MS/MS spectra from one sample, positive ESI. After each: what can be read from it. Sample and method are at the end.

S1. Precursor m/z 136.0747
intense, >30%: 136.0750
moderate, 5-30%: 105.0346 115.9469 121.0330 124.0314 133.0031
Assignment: Best ion formula, uncertain: C8H10NO+. A better scan would help confirm this. Observed at 103 s.

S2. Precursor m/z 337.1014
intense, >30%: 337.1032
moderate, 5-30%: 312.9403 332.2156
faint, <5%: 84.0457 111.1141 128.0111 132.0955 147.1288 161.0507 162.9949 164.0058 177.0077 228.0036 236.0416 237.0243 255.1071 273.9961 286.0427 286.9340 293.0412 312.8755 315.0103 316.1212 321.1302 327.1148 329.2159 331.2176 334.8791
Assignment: Best ion formula, uncertain: C19H17N2O2S+. A better scan would help confirm this. Observed at 86 s.

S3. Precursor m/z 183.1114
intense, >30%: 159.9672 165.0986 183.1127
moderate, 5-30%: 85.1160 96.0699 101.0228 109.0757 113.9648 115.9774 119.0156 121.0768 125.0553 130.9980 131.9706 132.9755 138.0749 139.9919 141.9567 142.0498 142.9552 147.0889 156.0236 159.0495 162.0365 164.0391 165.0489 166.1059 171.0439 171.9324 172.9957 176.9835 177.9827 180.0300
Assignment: Best ion formula, uncertain: C9H15N2O2+. This spectrum alone may not be enough to confirm it. Much of the strong signal is not assigned to this ion. Observed at 57 s.

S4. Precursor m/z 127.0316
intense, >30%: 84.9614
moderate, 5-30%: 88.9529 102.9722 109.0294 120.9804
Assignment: Reads as inorganic or metal-containing ion. (p = 0.80). Observed at 92 s.

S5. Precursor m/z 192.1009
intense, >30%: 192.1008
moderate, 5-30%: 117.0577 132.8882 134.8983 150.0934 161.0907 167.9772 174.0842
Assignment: Composition C11H14NO2+; not identified further. A better scan would help confirm this. Observed at 122 s.

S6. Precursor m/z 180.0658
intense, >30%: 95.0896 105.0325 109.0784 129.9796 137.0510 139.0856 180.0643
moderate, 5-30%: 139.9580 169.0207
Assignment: Best ion formula, uncertain: C9H10NO3+. Observed at 85 s.

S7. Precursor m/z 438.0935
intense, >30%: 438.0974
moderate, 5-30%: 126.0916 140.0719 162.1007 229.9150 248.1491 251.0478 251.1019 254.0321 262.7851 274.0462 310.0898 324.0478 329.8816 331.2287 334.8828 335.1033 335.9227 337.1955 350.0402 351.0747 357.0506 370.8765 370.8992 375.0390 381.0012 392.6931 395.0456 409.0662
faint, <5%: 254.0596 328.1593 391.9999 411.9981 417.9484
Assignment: [M+Na]+ of C16H21N3O8S; best candidate, uncertain: Cc1cc(NS(=O)(=O)c2ccc(NC3OC(CO)C(O)C(O)C3O)cc2)no1. Likely class: Benzene and substituted derivatives. Another ion of the same compound would help confirm this. (p = 0.65). Observed at 120 s.
Peaks: 438.0974 precursor | 409.0662 C15H18N2NaO8S+ | 350.0402 C12H13N3NaO6S+ | 335.1033 C14H20N2NaO4S+ | 162.1007 C7H13N3Na+ | 140.0719 C7H10NO2+ | 126.0916 C7H12NO+

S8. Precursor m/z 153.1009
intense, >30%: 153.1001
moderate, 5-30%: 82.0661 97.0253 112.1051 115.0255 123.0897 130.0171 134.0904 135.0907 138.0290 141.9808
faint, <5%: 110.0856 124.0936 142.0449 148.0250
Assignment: Mass differences fit H2O to 135.0907, CH2O to 123.0897. Observed at 65 s.

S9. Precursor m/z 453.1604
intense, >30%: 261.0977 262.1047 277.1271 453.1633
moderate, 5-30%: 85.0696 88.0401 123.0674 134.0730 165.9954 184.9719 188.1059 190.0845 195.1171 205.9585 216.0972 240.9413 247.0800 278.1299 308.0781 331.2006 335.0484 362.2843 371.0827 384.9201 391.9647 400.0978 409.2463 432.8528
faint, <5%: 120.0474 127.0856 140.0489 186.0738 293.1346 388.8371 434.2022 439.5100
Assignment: Ion C19H25N4O9+, likely [M+H]+ of C19H24N4O9; structure open. Likely class: Organooxygen compounds. A better scan would help confirm this. (p = 0.80). Observed at 39 s.
Peaks: 453.1633 precursor | 371.0827 C13H15N4O9+ | 308.0781 C14H14NO7+ | 293.1346 C11H21N2O7+ | 277.1271 C12H21O7+ | 262.1047 C9H16N3O6+ | 216.0972 C8H14N3O4+ | 205.9585 C4NO9+ | 195.1171 C15H15+ | 140.0489 C10H6N+ | 127.0856 C6H11N2O+ | 123.0674 C5H7N4+ | 88.0401 C3H6NO2+

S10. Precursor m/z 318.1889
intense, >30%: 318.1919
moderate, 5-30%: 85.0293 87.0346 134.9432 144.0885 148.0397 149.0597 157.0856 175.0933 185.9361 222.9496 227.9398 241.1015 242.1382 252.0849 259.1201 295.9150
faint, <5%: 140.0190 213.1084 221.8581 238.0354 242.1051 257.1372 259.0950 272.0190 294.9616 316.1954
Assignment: Composition C15H28NO6+; not identified further. A better scan would help confirm this. Observed at 128 s.

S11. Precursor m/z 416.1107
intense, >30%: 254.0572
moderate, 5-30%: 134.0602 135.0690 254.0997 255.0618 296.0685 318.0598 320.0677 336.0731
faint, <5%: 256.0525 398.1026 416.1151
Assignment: [M+H]+ of C16H21N3O8S; best candidate, uncertain: Cc1cc(NS(=O)(=O)c2ccc(NC3OC(CO)C(O)C(O)C3O)cc2)no1. Likely class: Benzene and substituted derivatives. (p = 0.69). Observed at 120 s.
Peaks: 416.1151 precursor | 398.1026 C16H20N3O7S+ | 318.0598 C15H12NO7+ | 256.0525 C13H10N3OS+ | 254.0572 C13H8N3O3+ | 134.0602 C8H8NO+
Structure candidates for C16H21N3O8S [M+H]+, most likely first: 0.69 Cc1cc(NS(=O)(=O)c2ccc(NC3OC(CO)C(O)C(O)C3O)cc2)no1 | 0.31 other

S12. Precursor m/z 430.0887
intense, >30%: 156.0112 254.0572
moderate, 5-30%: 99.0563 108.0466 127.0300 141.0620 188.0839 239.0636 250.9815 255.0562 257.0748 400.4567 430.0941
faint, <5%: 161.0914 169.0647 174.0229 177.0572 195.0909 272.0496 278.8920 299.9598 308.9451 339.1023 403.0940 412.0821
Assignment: [M+H]+ of C16H19N3O9S; best candidate, uncertain: Cc1cc(N(C2OC(C(=O)O)C(O)C(O)C2O)S(=O)(=O)c2ccc(N)cc2)no1. A better scan would help confirm this. (p = 0.64). Observed at 128 s.
Peaks: 430.0941 precursor | 412.0821 C16H18N3O8S+ | 339.1023 C15H19N2O5S+ | 257.0748 C14H13N2OS+ | 254.0572 C13H8N3O3+ | 239.0636 C14H11N2S+ | 195.0909 C13H11N2+ | 188.0839 C7H14N3OS+ | 177.0572 C7H13O3S+ | 174.0229 C6H8NO3S+ | 161.0914 C6H13N2O3+ | 156.0112 C6H6NO2S+ | 108.0466 C3H10NOS+ | 99.0563 C4H7N2O+
Structure candidates for C16H19N3O9S [M+H]+, most likely first: 0.64 Cc1cc(N(C2OC(C(=O)O)C(O)C(O)C2O)S(=O)(=O)c2ccc(N)cc2)no1 | 0.03 Cc1cc(N(C(=O)C2OC(O)C(O)C(O)C2O)S(=O)(=O)c2ccc(N)cc2)no1 | 0.33 other

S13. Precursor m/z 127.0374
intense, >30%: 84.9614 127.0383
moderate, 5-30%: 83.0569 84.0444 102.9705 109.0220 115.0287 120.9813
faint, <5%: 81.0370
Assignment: Reads as inorganic or metal-containing ion. (p = 0.80). Observed at 42 s.

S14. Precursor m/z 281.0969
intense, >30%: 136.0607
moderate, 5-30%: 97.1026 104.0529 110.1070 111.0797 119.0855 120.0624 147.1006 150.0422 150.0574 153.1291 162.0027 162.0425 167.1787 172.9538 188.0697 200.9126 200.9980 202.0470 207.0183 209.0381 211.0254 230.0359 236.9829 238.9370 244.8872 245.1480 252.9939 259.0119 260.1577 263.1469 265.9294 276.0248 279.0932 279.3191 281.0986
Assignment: Ion C10H13N6O4+, likely [M+H]+ of C10H12N6O4; structure open. A better scan would help confirm this. (p = 0.85). Observed at 56 s.
Structure candidates for C10H12N6O4 [M+H]+, most likely first: 0.26 3-hydroxy-2-(7H-purin-6-ylcarbamoylamino)butanoic acid, CC(O)C(NC(=O)Nc1ncnc2nc[nH]c12)C(=O)O | 0.03 CC(O)C(NC(=O)Nc1ncnc2[nH]ncc12)C(=O)O | 0.03 5-(6-aminopurin-9-yl)-3,4-dihydroxyoxolane-2-carboxamide, NC(=O)C1OC(n2cnc3c(N)ncnc32)C(O)C1O | 0.68 other

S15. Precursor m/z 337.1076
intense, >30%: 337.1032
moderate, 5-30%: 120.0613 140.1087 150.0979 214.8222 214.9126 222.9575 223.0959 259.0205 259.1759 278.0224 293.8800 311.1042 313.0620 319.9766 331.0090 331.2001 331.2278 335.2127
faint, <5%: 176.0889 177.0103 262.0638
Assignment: Composition C18H18NaO5+; not identified further. Another ion of the same compound would help confirm this. Observed at 115 s.

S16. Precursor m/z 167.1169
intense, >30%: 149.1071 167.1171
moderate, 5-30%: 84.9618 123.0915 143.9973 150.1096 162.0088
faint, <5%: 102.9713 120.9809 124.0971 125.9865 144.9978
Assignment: Mass differences fit H2O to 149.1071. Low-mass fragments fit 149.1071 C9H13N2+, 123.0915 C7H11N2+. Observed at 110 s.

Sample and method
Organism: Homo sapiens
Acquired on: impact
Material: feces
Time: day 0
Method: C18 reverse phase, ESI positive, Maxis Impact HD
Extract: ethanol-water (9:1)
Clinical group: healthy
Project: Malawi Legume Study
Keywords: Stool, metabolomics
